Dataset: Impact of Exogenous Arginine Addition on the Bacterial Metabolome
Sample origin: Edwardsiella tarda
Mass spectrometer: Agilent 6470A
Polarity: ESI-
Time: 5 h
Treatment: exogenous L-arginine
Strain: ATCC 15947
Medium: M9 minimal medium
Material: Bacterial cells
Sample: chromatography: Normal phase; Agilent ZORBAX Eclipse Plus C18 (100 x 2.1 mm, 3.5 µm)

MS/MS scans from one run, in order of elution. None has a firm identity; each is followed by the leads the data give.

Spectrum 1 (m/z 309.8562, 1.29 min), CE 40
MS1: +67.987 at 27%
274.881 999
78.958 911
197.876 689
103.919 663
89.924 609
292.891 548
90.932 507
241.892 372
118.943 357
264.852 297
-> Reads as inorganic or metal-containing ion. Estimated probability 0.80.

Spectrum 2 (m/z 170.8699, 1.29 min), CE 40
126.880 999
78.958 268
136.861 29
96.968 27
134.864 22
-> Reads as inorganic or metal-containing ion. Estimated probability 0.80.

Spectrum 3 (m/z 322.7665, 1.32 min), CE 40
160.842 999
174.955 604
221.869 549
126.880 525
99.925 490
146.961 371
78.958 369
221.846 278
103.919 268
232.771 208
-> Reads as inorganic or metal-containing ion. Estimated probability 0.65. The spectrum may be mixed.
